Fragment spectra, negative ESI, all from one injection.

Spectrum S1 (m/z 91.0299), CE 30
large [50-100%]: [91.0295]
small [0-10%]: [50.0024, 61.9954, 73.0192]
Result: Best ion formula, uncertain: C5H3N2-. This scan alone may not settle the call. Elutes at 308 s.

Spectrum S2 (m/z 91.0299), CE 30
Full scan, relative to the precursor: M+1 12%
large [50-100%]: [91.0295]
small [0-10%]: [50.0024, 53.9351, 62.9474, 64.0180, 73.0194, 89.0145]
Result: The ion is C5H3N2-. This scan alone may not settle the call. Elutes at 315 s.

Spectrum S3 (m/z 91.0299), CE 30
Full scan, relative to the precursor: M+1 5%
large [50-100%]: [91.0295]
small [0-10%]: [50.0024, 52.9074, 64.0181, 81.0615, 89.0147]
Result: C5H3N2-; most likely C5H4N2 as [M-H]-. No structure assigned. This scan alone may not settle the call. Confidence 0.88. Elutes at 321 s.
Chance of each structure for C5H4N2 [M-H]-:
- Pyrrole-2-carbonitrile, N#Cc1ccc[nH]1 (21%)
- 1H-pyrrole-3-carbonitrile, N#Cc1cc[nH]c1 (9%)
- something else (70%)
Fragment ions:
- m/z 91.0295 precursor
- m/z 64.0181 C4H2N- loss of HCN
- m/z 50.0024 C3N- loss of C2H3N

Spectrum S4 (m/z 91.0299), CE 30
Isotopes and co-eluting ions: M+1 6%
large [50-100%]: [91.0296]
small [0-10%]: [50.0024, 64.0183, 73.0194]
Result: C5H3N2-; most likely C5H4N2 as [M-H]-. No structure assigned. This scan alone may not settle the call. Confidence 0.92. Elutes at 332 s.
Chance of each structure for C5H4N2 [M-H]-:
- Pyrrole-2-carbonitrile, N#Cc1ccc[nH]1 (31%)
- 1H-pyrrole-3-carbonitrile, N#Cc1cc[nH]c1 (5%)
- pent-2-enedinitrile, N#CC=CCC#N (3%)
- something else (61%)
Fragment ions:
- m/z 91.0296 precursor
- m/z 64.0183 C4H2N- loss of HCN
- m/z 50.0024 C3N- loss of C2H3N

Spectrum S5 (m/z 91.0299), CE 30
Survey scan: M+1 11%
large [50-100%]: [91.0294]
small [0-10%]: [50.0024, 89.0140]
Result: C5H3N2-; most likely C5H4N2 as [M-H]-. No structure assigned. Confidence 0.82. Elutes at 337 s.
Chance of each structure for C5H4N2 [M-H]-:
- Pyrrole-2-carbonitrile, N#Cc1ccc[nH]1 (23%)
- 1H-pyrrole-3-carbonitrile, N#Cc1cc[nH]c1 (8%)
- something else (69%)
Fragment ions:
- m/z 91.0294 precursor
- m/z 50.0024 C3N- loss of C2H3N

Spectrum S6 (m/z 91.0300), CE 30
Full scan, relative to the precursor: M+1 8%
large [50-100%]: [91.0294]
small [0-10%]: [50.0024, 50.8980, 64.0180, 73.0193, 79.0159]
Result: C5H3N2-; most likely C5H4N2 as [M-H]-. No structure assigned. This scan alone may not settle the call. Confidence 0.92. Elutes at 343 s.
Chance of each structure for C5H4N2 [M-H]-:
- Pyrrole-2-carbonitrile, N#Cc1ccc[nH]1 (31%)
- 1H-pyrrole-3-carbonitrile, N#Cc1cc[nH]c1 (5%)
- pent-2-enedinitrile, N#CC=CCC#N (3%)
- something else (61%)
Fragment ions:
- m/z 91.0294 precursor
- m/z 64.0180 C4H2N- loss of HCN
- m/z 50.0024 C3N- loss of C2H3N

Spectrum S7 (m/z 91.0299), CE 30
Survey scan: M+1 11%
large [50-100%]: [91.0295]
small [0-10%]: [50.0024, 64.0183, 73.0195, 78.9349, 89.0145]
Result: Best ion formula, uncertain: C5H3N2-. Confidence 0.68. Elutes at 348 s.
Chance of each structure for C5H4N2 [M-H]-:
- Pyrrole-2-carbonitrile, N#Cc1ccc[nH]1 (26%)
- pent-2-enedinitrile, N#CC=CCC#N (6%)
- 1H-pyrrole-3-carbonitrile, N#Cc1cc[nH]c1 (5%)
- something else (63%)
Fragment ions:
- m/z 91.0295 precursor
- m/z 64.0183 C4H2N- loss of HCN
- m/z 50.0024 C3N- loss of C2H3N

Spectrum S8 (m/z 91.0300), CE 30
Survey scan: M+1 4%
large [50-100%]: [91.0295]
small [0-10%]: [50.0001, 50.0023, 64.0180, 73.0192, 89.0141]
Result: C5H3N2-; most likely C5H4N2 as [M-H]-. No structure assigned. This scan alone may not settle the call. Confidence 0.88. Elutes at 354 s.
Chance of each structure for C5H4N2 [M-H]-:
- Pyrrole-2-carbonitrile, N#Cc1ccc[nH]1 (21%)
- 1H-pyrrole-3-carbonitrile, N#Cc1cc[nH]c1 (9%)
- something else (70%)
Fragment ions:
- m/z 91.0295 precursor
- m/z 64.0180 C4H2N- loss of HCN
- m/z 50.0023 C3N- loss of C2H3N

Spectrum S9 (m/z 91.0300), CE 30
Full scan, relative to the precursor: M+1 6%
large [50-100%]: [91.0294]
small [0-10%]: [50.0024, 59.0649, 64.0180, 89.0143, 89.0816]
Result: Best ion formula, uncertain: C5H3N2-. Confidence 0.85. Elutes at 365 s.
Chance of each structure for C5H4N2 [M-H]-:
- Pyrrole-2-carbonitrile, N#Cc1ccc[nH]1 (27%)
- 1H-pyrrole-3-carbonitrile, N#Cc1cc[nH]c1 (9%)
- something else (64%)
Fragment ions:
- m/z 91.0294 precursor
- m/z 64.0180 C4H2N- loss of HCN
- m/z 50.0024 C3N- loss of C2H3N

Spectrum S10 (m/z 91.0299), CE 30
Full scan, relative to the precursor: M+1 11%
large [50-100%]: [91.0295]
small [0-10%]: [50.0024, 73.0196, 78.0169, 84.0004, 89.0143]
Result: Best ion formula, uncertain: C5H3N2-. This scan alone may not settle the call. Elutes at 370 s.

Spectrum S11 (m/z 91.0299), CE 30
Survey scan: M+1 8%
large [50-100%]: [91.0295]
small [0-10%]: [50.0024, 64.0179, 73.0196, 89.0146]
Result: Best ion formula, uncertain: C5H3N2-. Confidence 0.68. Elutes at 376 s.
Chance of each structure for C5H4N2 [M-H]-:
- Pyrrole-2-carbonitrile, N#Cc1ccc[nH]1 (26%)
- pent-2-enedinitrile, N#CC=CCC#N (6%)
- 1H-pyrrole-3-carbonitrile, N#Cc1cc[nH]c1 (5%)
- something else (63%)
Fragment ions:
- m/z 91.0295 precursor
- m/z 64.0179 C4H2N- loss of HCN
- m/z 50.0024 C3N- loss of C2H3N

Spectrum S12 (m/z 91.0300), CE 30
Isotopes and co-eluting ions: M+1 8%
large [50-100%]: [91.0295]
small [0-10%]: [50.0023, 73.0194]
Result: C5H3N2-; most likely C5H4N2 as [M-H]-. No structure assigned. This scan alone may not settle the call. Confidence 0.88. Elutes at 381 s.
Chance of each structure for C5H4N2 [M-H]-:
- Pyrrole-2-carbonitrile, N#Cc1ccc[nH]1 (21%)
- 1H-pyrrole-3-carbonitrile, N#Cc1cc[nH]c1 (9%)
- something else (70%)
Fragment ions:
- m/z 91.0295 precursor
- m/z 50.0023 C3N- loss of C2H3N

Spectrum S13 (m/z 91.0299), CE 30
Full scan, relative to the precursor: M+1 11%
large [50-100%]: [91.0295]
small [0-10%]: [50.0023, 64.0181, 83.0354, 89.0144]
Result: C5H3N2-; most likely C5H4N2 as [M-H]-. No structure assigned. Confidence 0.72. Elutes at 387 s.
Chance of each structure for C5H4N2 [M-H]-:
- Pyrrole-2-carbonitrile, N#Cc1ccc[nH]1 (41%)
- 1H-pyrrole-3-carbonitrile, N#Cc1cc[nH]c1 (10%)
- 5-azabicyclo[2.1.0]pent-1-ene-2-carbonitrile, N#CC1=C2NC2C1 (4%)
- something else (45%)
Fragment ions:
- m/z 91.0295 precursor
- m/z 64.0181 C4H2N- loss of HCN
- m/z 50.0023 C3N- loss of C2H3N

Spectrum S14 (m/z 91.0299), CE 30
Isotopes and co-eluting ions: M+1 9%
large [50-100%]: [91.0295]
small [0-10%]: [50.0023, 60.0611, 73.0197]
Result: C5H3N2-; most likely C5H4N2 as [M-H]-. No structure assigned. This scan alone may not settle the call. Confidence 0.92. Elutes at 398 s.
Chance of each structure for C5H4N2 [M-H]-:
- Pyrrole-2-carbonitrile, N#Cc1ccc[nH]1 (31%)
- 1H-pyrrole-3-carbonitrile, N#Cc1cc[nH]c1 (5%)
- pent-2-enedinitrile, N#CC=CCC#N (3%)
- something else (61%)
Fragment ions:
- m/z 91.0295 precursor
- m/z 50.0023 C3N- loss of C2H3N

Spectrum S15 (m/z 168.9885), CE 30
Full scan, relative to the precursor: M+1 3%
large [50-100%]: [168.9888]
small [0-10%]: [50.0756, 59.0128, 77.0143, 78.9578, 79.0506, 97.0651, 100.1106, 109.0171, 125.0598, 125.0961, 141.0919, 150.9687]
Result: Likely inorganic or metal-containing ion. This scan alone may not settle the call. Confidence 0.78. Elutes at 406 s.

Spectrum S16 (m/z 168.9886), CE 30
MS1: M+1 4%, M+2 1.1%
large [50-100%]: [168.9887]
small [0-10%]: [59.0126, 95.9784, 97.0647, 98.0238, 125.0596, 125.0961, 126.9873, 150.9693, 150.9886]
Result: Likely inorganic or metal-containing ion. This scan alone may not settle the call. Confidence 0.78. Elutes at 413 s.

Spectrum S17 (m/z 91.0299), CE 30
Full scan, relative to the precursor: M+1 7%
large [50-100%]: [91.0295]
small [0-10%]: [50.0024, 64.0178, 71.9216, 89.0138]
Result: Best ion formula, uncertain: C5H3N2-. Confidence 0.88. Elutes at 414 s.
Chance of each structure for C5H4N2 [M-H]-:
- Pyrrole-2-carbonitrile, N#Cc1ccc[nH]1 (27%)
- 1H-pyrrole-3-carbonitrile, N#Cc1cc[nH]c1 (10%)
- something else (63%)
Fragment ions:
- m/z 91.0295 precursor
- m/z 64.0178 C4H2N- loss of HCN
- m/z 50.0024 C3N- loss of C2H3N

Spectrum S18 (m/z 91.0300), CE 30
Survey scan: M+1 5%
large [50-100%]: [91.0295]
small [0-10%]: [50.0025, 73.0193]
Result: C5H3N2-; most likely C5H4N2 as [M-H]-. No structure assigned. This scan alone may not settle the call. Confidence 0.88. Elutes at 419 s.
Chance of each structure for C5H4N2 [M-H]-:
- Pyrrole-2-carbonitrile, N#Cc1ccc[nH]1 (21%)
- 1H-pyrrole-3-carbonitrile, N#Cc1cc[nH]c1 (9%)
- something else (70%)
Fragment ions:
- m/z 91.0295 precursor
- m/z 50.0025 C3N- loss of C2H3N

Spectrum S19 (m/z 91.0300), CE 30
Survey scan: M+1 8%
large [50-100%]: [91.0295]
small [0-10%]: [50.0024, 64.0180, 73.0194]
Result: C5H3N2-; most likely C5H4N2 as [M-H]-. No structure assigned. This scan alone may not settle the call. Confidence 0.92. Elutes at 424 s.
Chance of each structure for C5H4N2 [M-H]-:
- Pyrrole-2-carbonitrile, N#Cc1ccc[nH]1 (26%)
- 1H-pyrrole-3-carbonitrile, N#Cc1cc[nH]c1 (4%)
- something else (70%)
Fragment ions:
- m/z 91.0295 precursor
- m/z 64.0180 C4H2N- loss of HCN
- m/z 50.0024 C3N- loss of C2H3N

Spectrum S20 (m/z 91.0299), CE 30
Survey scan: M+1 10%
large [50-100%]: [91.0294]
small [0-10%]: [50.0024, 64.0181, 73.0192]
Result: C5H3N2-; most likely C5H4N2 as [M-H]-. No structure assigned. This scan alone may not settle the call. Confidence 0.92. Elutes at 429 s.
Chance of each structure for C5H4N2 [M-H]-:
- Pyrrole-2-carbonitrile, N#Cc1ccc[nH]1 (31%)
- 1H-pyrrole-3-carbonitrile, N#Cc1cc[nH]c1 (5%)
- pent-2-enedinitrile, N#CC=CCC#N (3%)
- something else (61%)
Fragment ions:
- m/z 91.0294 precursor
- m/z 64.0181 C4H2N- loss of HCN
- m/z 50.0024 C3N- loss of C2H3N

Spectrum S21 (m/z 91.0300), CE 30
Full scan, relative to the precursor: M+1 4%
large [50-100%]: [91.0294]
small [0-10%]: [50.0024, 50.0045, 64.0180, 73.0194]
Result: C5H3N2-; most likely C5H4N2 as [M-H]-. No structure assigned. This scan alone may not settle the call. Confidence 0.92. Elutes at 435 s.
Chance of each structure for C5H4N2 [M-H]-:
- Pyrrole-2-carbonitrile, N#Cc1ccc[nH]1 (31%)
- 1H-pyrrole-3-carbonitrile, N#Cc1cc[nH]c1 (5%)
- pent-2-enedinitrile, N#CC=CCC#N (3%)
- something else (61%)
Fragment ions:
- m/z 91.0294 precursor
- m/z 64.0180 C4H2N- loss of HCN
- m/z 50.0045 C3N- loss of C2H3N
- m/z 50.0024 C3N- loss of C2H3N

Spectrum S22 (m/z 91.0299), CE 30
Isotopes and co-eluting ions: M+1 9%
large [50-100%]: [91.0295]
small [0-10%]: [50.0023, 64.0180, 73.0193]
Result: C5H3N2-; most likely C5H4N2 as [M-H]-. No structure assigned. This scan alone may not settle the call. Confidence 0.92. Elutes at 446 s.
Chance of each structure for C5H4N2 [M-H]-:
- Pyrrole-2-carbonitrile, N#Cc1ccc[nH]1 (31%)
- 1H-pyrrole-3-carbonitrile, N#Cc1cc[nH]c1 (5%)
- pent-2-enedinitrile, N#CC=CCC#N (3%)
- something else (61%)
Fragment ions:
- m/z 91.0295 precursor
- m/z 64.0180 C4H2N- loss of HCN
- m/z 50.0023 C3N- loss of C2H3N

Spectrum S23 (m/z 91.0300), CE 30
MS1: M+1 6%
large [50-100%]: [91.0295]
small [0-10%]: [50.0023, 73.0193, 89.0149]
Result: The ion is C5H3N2-. This scan alone may not settle the call. Elutes at 451 s.

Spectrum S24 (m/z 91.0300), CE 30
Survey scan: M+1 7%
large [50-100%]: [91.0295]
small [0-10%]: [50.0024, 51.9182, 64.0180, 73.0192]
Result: C5H3N2-; most likely C5H4N2 as [M-H]-. No structure assigned. This scan alone may not settle the call. Confidence 0.92. Elutes at 456 s.
Chance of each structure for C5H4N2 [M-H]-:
- Pyrrole-2-carbonitrile, N#Cc1ccc[nH]1 (31%)
- 1H-pyrrole-3-carbonitrile, N#Cc1cc[nH]c1 (5%)
- pent-2-enedinitrile, N#CC=CCC#N (3%)
- something else (61%)
Fragment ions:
- m/z 91.0295 precursor
- m/z 64.0180 C4H2N- loss of HCN
- m/z 50.0024 C3N- loss of C2H3N

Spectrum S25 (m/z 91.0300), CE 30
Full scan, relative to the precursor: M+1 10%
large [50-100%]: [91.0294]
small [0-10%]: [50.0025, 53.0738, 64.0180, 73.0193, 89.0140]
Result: C5H3N2-; most likely C5H4N2 as [M-H]-. No structure assigned. This scan alone may not settle the call. Confidence 0.88. Elutes at 462 s.
Chance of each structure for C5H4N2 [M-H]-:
- Pyrrole-2-carbonitrile, N#Cc1ccc[nH]1 (21%)
- 1H-pyrrole-3-carbonitrile, N#Cc1cc[nH]c1 (9%)
- something else (70%)
Fragment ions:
- m/z 91.0294 precursor
- m/z 64.0180 C4H2N- loss of HCN
- m/z 50.0025 C3N- loss of C2H3N

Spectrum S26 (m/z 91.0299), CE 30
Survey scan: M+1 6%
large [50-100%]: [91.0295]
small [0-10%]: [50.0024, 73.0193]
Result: C5H3N2-; most likely C5H4N2 as [M-H]-. No structure assigned. This scan alone may not settle the call. Confidence 0.92. Elutes at 467 s.
Chance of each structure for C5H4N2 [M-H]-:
- Pyrrole-2-carbonitrile, N#Cc1ccc[nH]1 (31%)
- 1H-pyrrole-3-carbonitrile, N#Cc1cc[nH]c1 (5%)
- pent-2-enedinitrile, N#CC=CCC#N (3%)
- something else (61%)
Fragment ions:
- m/z 91.0295 precursor
- m/z 50.0024 C3N- loss of C2H3N

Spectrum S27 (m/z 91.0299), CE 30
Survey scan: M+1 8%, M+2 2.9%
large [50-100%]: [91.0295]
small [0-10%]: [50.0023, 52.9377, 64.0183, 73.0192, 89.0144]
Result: Best ion formula, uncertain: C5H3N2-. This scan alone may not settle the call. Confidence 0.80. Elutes at 478 s.
Chance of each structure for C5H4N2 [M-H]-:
- Pyrrole-2-carbonitrile, N#Cc1ccc[nH]1 (19%)
- 1H-pyrrole-3-carbonitrile, N#Cc1cc[nH]c1 (7%)
- something else (74%)
Fragment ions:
- m/z 91.0295 precursor
- m/z 64.0183 C4H2N- loss of HCN
- m/z 50.0023 C3N- loss of C2H3N

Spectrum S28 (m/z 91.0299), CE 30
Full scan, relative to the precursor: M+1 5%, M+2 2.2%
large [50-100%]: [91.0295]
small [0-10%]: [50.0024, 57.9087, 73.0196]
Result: C5H3N2-; most likely C5H4N2 as [M-H]-. No structure assigned. This scan alone may not settle the call. Confidence 0.92. Elutes at 484 s.
Chance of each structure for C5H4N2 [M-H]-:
- Pyrrole-2-carbonitrile, N#Cc1ccc[nH]1 (18%)
- 1H-pyrrole-3-carbonitrile, N#Cc1cc[nH]c1 (8%)
- something else (74%)
Fragment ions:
- m/z 91.0295 precursor
- m/z 50.0024 C3N- loss of C2H3N

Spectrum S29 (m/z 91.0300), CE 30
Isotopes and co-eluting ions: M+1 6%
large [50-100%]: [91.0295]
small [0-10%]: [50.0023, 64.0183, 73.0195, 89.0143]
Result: Best ion formula, uncertain: C5H3N2-. Elutes at 489 s.

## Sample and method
Species: Homo sapiens
Instrument: Thermo Q Exactive Plus Orbitrap
Preparation in this study: Cells quenched on dry ice with acidified ACN/MeOH/water plus 15N5-ADP; HILIC amide column, Q Exactive Plus, negative mode, full MS 60-900 m/z with data-dependent MS2.
Sample metadata: method: HILIC amide, negative mode, 1,2-13C-glucose labelling; strain: A549; genotype: doxycycline-inducible NRF2 knockdown (shNRF2); material: cultured cells; treatment: Dox+ Cell Count
Study: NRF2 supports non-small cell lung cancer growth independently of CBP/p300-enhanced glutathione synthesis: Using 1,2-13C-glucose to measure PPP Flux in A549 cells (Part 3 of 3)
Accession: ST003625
